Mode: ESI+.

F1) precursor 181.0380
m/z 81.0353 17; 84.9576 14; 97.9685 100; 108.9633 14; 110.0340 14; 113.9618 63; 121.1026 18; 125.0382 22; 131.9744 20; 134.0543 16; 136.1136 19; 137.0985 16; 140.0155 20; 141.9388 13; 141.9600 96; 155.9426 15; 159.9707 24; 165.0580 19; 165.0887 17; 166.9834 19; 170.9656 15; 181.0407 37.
Likely inorganic or metal-containing ion. A better scan would help confirm this. Elutes at 74 s.

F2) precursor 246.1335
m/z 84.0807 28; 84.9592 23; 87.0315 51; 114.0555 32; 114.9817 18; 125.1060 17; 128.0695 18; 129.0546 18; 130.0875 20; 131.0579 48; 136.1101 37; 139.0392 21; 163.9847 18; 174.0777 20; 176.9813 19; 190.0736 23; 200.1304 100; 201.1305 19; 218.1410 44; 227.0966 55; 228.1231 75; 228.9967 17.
Ion formula probably C11H20NO5+. Elutes at 40 s.

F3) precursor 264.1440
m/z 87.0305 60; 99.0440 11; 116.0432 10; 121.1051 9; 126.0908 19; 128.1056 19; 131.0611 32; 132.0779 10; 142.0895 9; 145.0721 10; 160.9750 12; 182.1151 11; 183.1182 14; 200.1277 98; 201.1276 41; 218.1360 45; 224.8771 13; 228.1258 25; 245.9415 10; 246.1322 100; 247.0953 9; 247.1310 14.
The ion is C11H22NO6+. Elutes at 63 s.

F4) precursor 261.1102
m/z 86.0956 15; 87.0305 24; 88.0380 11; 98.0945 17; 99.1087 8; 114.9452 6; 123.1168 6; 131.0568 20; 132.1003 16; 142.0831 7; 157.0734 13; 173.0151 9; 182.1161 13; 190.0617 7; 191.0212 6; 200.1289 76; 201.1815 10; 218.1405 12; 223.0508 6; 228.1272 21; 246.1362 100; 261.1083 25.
By mass alone: 123.1168 C9H15+. No formula scored well. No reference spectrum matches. Elutes at 54 s.

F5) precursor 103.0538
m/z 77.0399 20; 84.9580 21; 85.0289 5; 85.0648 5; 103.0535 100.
The ion is C8H7+. A better scan would help confirm this. Elutes at 60 s.

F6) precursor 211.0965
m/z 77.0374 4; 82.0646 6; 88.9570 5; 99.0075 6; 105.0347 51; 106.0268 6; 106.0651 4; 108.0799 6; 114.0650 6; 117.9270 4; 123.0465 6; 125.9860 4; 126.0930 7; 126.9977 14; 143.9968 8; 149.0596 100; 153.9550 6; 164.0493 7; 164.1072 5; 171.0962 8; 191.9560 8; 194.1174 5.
Ion C11H15O4+, likely [M+H]+ of C11H14O4; structure open. Elutes at 44 s.
Structure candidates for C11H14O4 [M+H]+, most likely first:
2-(2-Hydroxyethoxy)ethyl benzoate, O=C(OCCOCCO)c1ccccc1 0.21
2-(methoxymethoxy)ethyl benzoate, COCOCCOC(=O)c1ccccc1 0.03
other 0.76
Annotated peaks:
149.0596 = C9H9O2+
99.0075 = C4H3O3+

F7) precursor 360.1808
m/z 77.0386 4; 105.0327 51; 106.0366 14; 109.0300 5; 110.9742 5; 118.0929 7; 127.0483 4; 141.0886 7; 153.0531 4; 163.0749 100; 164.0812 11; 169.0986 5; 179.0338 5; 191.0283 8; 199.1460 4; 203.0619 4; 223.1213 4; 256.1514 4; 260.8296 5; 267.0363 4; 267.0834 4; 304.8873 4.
The ion is C20H26NO5+. A better scan would help confirm this. Elutes at 50 s.
Annotated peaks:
179.0338 = C9H7O4+
163.0749 = C10H11O2+
105.0327 = C7H5O+
77.0386 = C6H5+

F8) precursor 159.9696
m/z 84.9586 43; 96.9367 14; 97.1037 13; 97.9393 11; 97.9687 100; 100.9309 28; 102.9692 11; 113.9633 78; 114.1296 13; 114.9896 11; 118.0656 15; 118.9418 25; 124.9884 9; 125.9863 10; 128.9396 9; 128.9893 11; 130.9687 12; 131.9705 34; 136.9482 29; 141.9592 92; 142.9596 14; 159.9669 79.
Likely inorganic or metal-containing ion. Elutes at 75 s.

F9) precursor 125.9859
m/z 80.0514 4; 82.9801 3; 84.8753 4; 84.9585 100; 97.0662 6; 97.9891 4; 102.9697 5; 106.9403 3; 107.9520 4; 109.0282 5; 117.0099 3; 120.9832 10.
Likely calcium adduct ion: CaC3H4NO2+. Elutes at 47 s.

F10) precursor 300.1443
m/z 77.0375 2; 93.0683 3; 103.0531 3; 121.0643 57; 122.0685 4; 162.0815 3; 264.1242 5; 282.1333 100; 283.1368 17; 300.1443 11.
The ion is C14H22NO6+. A better scan would help confirm this. Elutes at 37 s.
Structure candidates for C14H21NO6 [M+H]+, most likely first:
O=CC(NCCc1ccccc1O)C(O)C(O)C(O)CO 0.17
other 0.83
Annotated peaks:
300.1443 = C14H22NO6+ precursor
282.1333 = C14H20NO5+
121.0643 = C8H9O+

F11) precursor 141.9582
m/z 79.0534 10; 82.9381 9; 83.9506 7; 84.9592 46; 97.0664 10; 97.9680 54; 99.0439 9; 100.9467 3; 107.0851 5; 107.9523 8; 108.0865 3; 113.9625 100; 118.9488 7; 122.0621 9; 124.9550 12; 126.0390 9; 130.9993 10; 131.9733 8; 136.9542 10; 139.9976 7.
Likely inorganic or metal-containing ion. Elutes at 44 s.

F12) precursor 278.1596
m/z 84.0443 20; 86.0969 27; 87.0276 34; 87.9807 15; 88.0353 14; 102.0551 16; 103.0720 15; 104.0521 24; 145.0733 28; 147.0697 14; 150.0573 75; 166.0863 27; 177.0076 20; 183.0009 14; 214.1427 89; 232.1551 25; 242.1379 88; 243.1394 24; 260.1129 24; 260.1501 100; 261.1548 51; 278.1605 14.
Ion C12H24NO6+, likely [M+H]+ of C12H23NO6; structure open. Elutes at 68 s.

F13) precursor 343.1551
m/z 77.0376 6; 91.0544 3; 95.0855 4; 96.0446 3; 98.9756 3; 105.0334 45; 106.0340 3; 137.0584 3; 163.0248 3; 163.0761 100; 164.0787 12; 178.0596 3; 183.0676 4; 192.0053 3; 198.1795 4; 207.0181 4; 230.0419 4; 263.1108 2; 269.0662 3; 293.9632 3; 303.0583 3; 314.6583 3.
Tentatively Di(propylene glycol) dibenzoate, CC(COCC(C)OC(=O)c1ccccc1)OC(=O)c1ccccc1 or a related isomer (C20H22O5, [M+H]+). A better scan would help confirm this. Elutes at 51 s.
Structure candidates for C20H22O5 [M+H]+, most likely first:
Di(propylene glycol) dibenzoate, CC(COCC(C)OC(=O)c1ccccc1)OC(=O)c1ccccc1 0.39
3-(2-benzoyloxypropoxy)propyl benzoate, CC(COCCCOC(=O)c1ccccc1)OC(=O)c1ccccc1 0.10
2-(2-benzoyloxypropoxy)propyl benzoate, CC(COC(=O)c1ccccc1)OCC(C)OC(=O)c1ccccc1 0.08
3-(3-benzoyloxypropoxy)propyl benzoate, O=C(OCCCOCCCOC(=O)c1ccccc1)c1ccccc1 0.06
other 0.37
Annotated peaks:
163.0761 = C10H11O2+
105.0334 = C7H5O+
77.0376 = C6H5+

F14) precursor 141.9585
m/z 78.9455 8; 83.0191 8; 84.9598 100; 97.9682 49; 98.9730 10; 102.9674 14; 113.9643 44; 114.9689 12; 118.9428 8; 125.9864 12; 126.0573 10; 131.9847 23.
Likely inorganic or metal-containing ion. Elutes at 76 s.

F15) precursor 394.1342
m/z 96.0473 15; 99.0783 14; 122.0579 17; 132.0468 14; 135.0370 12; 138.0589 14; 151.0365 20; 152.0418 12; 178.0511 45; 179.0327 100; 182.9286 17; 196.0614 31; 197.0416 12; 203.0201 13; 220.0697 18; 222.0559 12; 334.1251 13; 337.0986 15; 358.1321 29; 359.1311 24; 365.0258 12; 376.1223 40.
Ion formula probably C15H24NO11+. This spectrum alone may not be enough to confirm it. Elutes at 66 s.

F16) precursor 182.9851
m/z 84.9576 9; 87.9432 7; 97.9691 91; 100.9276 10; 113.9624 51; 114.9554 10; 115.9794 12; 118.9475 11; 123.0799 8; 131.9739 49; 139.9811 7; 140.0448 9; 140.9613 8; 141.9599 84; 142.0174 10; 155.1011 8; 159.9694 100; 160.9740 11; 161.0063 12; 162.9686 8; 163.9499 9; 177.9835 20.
Likely inorganic or metal-containing ion. Elutes at 55 s.

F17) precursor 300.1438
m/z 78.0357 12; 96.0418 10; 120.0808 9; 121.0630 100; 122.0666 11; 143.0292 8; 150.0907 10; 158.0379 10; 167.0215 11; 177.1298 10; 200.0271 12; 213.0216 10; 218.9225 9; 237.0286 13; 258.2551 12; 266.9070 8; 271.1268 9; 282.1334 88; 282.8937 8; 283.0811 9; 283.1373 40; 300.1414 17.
Ion formula probably C14H22NO6+. Much of the strong signal is not assigned to this ion. Elutes at 69 s.

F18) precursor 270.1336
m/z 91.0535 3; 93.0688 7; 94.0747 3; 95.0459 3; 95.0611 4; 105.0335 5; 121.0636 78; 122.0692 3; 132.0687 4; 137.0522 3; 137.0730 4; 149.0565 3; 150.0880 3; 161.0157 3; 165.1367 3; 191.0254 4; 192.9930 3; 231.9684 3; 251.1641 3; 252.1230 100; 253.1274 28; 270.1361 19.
The ion is C13H20NO5+. A better scan would help confirm this. Elutes at 42 s.

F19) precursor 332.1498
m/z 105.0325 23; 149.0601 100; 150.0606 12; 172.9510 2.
[M+NH4]+ of C18H18O5: Diethylene glycol dibenzoate, O=C(OCCOCCOC(=O)c1ccccc1)c1ccccc1. Class: Benzene and substituted derivatives. A better scan would help confirm this. Elutes at 71 s.
Structure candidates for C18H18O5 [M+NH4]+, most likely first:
Diethylene glycol dibenzoate, O=C(OCCOCCOC(=O)c1ccccc1)c1ccccc1 0.91
other 0.09
Annotated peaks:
149.0601 = C9H9O2+ (*CCOC(=O)c1ccccc1)
105.0325 = C7H5O+ benzoyl

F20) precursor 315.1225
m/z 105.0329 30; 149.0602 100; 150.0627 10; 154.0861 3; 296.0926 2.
[M+H]+ of C18H18O5, probably Diethylene glycol dibenzoate, O=C(OCCOCCOC(=O)c1ccccc1)c1ccccc1. Elutes at 40 s.
Structure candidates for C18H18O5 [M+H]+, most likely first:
Diethylene glycol dibenzoate, O=C(OCCOCCOC(=O)c1ccccc1)c1ccccc1 0.84
other 0.16
Annotated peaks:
149.0602 = C9H9O2+ (*CCOC(=O)c1ccccc1)
105.0329 = C7H5O+ benzoyl

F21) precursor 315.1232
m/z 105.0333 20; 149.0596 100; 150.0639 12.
[M+H]+ of C18H18O5, probably Diethylene glycol dibenzoate, O=C(OCCOCCOC(=O)c1ccccc1)c1ccccc1. Elutes at 73 s.
Structure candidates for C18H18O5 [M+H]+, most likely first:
Diethylene glycol dibenzoate, O=C(OCCOCCOC(=O)c1ccccc1)c1ccccc1 0.84
other 0.16
Annotated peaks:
149.0596 = C9H9O2+ (*CCOC(=O)c1ccccc1)
105.0333 = C7H5O+ benzoyl

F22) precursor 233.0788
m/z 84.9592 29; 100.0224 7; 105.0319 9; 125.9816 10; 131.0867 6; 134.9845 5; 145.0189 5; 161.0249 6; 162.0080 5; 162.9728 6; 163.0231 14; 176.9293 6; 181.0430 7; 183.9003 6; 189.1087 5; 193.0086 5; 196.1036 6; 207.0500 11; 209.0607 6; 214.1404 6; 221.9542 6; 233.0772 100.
The ion is C11H14NaO4+. Another ion of the same compound would help confirm this. Elutes at 46 s.

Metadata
Source: Homo sapiens
Mass spectrometer: maXis
Study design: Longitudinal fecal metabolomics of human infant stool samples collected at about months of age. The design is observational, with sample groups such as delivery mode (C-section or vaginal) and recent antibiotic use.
Treatment: antibiotic use within <1 week
Clinical group: born by C-section
Material: stool
Extract: 90% EtOH
Study: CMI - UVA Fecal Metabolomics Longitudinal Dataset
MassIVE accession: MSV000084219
